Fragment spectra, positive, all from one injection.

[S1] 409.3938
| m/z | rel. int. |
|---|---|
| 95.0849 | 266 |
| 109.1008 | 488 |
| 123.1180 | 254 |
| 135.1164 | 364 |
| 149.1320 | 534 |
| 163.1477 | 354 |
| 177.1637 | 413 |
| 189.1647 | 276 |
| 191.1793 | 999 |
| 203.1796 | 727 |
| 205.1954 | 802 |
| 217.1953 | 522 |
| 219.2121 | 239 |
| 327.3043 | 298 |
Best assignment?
Formula: undetermined. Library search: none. tR 896 s.

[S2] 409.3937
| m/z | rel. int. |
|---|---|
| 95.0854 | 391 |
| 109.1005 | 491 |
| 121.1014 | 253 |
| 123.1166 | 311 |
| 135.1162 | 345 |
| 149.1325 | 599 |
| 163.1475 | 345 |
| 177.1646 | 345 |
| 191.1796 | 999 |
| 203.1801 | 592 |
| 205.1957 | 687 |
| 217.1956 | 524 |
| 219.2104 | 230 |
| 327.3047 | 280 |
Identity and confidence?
Formula: undetermined. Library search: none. tR 908 s.

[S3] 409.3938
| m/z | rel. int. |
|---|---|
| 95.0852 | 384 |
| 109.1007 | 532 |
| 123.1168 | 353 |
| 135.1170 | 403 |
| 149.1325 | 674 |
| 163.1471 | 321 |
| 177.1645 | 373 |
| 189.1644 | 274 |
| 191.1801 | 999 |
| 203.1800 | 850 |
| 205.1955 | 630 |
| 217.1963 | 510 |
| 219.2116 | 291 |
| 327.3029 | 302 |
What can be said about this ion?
Formula: undetermined. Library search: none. tR 905 s.

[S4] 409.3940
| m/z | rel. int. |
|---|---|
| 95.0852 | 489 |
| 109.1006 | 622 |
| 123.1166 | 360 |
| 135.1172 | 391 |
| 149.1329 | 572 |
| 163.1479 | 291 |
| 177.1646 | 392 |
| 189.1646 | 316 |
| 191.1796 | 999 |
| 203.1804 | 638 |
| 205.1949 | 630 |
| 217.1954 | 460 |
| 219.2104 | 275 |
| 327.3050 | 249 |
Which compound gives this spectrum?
Formula: undetermined. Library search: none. tR 901 s.

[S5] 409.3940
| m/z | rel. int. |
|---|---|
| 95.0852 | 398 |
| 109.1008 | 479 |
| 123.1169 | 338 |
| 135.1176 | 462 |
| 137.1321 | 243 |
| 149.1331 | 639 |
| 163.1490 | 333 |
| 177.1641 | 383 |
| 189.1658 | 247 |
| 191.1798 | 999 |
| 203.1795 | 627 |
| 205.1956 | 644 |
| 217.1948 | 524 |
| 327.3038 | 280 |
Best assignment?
Formula: undetermined. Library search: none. tR 897 s.

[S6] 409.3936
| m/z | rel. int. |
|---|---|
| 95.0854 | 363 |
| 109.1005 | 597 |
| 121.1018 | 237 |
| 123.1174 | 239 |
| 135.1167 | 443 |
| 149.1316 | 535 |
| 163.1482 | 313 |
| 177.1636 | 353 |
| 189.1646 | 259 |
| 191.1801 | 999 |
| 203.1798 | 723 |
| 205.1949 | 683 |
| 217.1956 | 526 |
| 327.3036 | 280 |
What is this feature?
Formula: undetermined. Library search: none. tR 898 s.

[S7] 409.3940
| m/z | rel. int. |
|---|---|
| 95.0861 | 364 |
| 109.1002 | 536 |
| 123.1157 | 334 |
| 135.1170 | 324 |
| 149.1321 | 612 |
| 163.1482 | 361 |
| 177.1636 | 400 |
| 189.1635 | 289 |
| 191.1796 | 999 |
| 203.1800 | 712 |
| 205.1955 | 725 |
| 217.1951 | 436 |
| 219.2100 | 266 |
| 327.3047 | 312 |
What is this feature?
Small ions: 95.0861 C7H11+. Formula: undetermined. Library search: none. tR 903 s.

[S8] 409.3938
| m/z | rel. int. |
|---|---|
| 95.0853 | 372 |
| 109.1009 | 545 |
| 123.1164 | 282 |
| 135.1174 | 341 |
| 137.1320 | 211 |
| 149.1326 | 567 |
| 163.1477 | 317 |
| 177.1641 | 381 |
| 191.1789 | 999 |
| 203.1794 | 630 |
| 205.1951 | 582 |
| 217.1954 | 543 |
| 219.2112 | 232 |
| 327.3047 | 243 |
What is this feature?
Formula: undetermined. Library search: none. tR 894 s.

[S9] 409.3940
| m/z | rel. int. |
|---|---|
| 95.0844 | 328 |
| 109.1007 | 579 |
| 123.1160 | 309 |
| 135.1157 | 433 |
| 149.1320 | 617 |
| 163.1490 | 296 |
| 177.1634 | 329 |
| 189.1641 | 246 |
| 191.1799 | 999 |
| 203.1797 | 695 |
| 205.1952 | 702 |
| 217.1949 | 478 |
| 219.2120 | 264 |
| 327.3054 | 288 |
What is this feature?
Formula: undetermined. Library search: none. tR 906 s.

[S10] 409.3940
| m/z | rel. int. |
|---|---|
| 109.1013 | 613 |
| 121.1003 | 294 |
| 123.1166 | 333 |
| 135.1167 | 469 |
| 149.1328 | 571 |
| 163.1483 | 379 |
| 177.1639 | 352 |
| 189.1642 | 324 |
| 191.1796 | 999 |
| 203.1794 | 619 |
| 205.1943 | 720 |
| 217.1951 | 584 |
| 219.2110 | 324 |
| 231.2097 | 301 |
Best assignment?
Formula: undetermined. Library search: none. tR 890 s.

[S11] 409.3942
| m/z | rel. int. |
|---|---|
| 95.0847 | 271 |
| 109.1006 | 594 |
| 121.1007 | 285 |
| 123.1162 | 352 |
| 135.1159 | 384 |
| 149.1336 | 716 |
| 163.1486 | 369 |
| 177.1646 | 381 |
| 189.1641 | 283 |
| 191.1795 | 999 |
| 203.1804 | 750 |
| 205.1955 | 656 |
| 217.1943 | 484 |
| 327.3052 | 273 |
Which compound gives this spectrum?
Formula: undetermined. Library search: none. tR 894 s.

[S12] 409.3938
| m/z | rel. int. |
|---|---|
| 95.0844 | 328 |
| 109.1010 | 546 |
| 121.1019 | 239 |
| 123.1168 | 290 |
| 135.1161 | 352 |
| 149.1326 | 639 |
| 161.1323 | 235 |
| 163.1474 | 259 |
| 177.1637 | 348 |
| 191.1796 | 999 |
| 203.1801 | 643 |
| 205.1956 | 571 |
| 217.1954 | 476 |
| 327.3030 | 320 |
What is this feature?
Formula: undetermined. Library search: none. tR 899 s.

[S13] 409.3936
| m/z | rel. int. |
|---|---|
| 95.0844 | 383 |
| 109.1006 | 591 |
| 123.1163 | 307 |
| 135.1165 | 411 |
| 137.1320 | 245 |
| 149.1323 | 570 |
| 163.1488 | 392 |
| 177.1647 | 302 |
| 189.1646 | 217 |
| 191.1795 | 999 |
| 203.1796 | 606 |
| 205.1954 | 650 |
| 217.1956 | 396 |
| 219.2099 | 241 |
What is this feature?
Formula: undetermined. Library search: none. tR 897 s.

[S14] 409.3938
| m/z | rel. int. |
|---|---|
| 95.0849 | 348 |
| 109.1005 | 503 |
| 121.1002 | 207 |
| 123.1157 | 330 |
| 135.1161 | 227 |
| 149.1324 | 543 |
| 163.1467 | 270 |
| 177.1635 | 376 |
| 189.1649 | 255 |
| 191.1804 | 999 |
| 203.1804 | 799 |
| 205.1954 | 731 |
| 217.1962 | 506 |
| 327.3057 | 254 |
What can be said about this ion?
Formula: undetermined. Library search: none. tR 900 s.

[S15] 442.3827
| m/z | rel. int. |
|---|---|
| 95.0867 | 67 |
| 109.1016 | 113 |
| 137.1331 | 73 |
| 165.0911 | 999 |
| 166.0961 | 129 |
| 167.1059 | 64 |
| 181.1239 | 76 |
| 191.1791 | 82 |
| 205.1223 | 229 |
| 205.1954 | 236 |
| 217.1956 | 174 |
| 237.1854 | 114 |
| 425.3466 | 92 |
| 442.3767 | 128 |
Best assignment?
Small ions: 109.1016 C8H13+, 95.0867 C7H11+. Formula: undetermined. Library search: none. tR 891 s.

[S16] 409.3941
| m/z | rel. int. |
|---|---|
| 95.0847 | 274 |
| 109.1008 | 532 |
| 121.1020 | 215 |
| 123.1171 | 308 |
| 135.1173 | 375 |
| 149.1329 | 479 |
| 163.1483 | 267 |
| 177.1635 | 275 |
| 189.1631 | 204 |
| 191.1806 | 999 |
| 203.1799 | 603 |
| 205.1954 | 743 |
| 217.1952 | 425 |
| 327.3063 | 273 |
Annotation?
Formula: undetermined. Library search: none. tR 895 s.

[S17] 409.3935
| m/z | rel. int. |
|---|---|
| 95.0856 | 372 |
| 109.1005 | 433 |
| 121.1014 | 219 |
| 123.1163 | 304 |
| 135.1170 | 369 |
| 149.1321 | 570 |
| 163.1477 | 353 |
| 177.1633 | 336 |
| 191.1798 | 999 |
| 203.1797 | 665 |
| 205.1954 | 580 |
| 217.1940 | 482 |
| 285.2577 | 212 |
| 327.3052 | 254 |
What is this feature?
Formula: undetermined. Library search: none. tR 906 s.

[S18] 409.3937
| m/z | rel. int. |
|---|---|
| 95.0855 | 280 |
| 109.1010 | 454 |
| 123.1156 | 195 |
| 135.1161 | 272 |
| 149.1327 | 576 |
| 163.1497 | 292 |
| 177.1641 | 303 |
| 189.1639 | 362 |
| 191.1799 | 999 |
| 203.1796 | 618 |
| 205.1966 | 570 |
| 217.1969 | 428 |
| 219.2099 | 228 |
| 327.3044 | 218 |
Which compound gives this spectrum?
Formula: undetermined. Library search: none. tR 892 s.

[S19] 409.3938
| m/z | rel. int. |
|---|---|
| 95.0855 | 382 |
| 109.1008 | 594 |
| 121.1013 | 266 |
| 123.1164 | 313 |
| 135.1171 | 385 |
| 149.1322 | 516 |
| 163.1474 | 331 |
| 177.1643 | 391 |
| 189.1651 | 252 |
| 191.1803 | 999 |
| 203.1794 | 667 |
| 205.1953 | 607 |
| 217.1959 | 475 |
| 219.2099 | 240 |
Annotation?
Formula: undetermined. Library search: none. tR 903 s.

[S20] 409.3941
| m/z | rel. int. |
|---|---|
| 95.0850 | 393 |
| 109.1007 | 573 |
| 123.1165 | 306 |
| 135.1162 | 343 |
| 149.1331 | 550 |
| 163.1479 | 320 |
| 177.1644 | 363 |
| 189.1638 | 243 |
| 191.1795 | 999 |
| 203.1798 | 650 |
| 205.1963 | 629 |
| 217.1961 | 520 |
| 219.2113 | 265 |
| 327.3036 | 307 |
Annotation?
Formula: undetermined. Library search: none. tR 904 s.

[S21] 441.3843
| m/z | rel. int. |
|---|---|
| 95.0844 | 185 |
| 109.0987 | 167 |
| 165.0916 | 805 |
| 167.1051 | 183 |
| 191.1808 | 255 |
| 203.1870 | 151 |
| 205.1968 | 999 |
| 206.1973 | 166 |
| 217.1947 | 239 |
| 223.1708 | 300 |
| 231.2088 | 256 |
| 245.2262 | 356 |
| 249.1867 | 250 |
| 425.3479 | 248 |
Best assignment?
Formula: undetermined. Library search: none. tR 897 s.

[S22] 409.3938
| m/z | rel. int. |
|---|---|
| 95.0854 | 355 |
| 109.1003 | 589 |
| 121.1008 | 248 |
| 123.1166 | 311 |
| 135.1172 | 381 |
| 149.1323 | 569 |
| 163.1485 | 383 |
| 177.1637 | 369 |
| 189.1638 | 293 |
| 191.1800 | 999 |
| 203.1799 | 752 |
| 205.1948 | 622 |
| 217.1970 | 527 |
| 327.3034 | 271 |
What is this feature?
Formula: undetermined. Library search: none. tR 905 s.

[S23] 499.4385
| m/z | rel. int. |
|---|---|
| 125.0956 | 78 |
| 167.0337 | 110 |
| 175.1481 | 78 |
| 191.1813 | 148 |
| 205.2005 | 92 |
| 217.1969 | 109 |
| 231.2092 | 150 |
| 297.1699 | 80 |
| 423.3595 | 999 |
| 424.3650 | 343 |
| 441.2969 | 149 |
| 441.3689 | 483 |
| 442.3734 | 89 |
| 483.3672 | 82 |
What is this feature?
Formula: undetermined. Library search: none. tR 890 s.

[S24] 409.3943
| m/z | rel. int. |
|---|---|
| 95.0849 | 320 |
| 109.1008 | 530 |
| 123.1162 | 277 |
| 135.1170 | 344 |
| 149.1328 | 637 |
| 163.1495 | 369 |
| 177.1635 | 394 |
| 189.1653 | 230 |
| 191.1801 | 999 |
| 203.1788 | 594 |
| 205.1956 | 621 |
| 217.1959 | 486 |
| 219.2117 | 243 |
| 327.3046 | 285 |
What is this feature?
Formula: undetermined. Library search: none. tR 902 s.

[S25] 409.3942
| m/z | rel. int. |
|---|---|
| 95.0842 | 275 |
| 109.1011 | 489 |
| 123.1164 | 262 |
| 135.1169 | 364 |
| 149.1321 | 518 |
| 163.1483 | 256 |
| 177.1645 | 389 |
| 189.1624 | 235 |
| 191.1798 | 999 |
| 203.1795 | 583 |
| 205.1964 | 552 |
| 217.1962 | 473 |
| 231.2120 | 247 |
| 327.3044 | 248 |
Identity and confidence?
Formula: undetermined. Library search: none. tR 902 s.

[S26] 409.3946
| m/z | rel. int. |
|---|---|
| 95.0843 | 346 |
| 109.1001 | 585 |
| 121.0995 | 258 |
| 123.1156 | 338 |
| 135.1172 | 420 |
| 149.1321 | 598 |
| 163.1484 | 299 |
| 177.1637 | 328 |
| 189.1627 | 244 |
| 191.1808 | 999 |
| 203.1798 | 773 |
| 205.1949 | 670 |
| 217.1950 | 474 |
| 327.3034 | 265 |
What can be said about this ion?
Formula: undetermined. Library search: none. tR 892 s.

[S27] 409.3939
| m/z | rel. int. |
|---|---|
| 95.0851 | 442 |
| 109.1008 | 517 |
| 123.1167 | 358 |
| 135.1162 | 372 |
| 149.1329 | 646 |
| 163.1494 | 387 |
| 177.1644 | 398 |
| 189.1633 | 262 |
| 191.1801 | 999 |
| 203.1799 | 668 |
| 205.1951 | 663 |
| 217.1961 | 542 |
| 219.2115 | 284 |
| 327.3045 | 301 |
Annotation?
Formula: undetermined. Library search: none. tR 907 s.

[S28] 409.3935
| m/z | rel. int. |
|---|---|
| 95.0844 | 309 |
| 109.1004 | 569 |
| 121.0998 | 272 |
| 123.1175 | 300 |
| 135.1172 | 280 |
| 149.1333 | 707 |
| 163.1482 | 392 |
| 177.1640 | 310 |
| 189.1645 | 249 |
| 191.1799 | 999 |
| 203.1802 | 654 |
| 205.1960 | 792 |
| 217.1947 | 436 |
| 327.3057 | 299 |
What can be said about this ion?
Formula: undetermined. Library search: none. tR 893 s.

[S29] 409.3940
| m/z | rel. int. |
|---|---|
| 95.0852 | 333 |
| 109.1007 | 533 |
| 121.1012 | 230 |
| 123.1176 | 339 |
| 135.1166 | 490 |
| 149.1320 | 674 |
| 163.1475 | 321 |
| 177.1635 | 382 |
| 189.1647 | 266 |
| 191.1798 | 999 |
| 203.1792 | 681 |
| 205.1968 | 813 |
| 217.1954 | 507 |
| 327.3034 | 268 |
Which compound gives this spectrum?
Formula: undetermined. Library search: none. tR 899 s.

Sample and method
Sample origin: Euphorbia globosa
Instrument: Maxis II q-TOF
Preparation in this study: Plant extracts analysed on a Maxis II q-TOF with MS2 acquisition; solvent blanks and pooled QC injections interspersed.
Project: Various plant parts
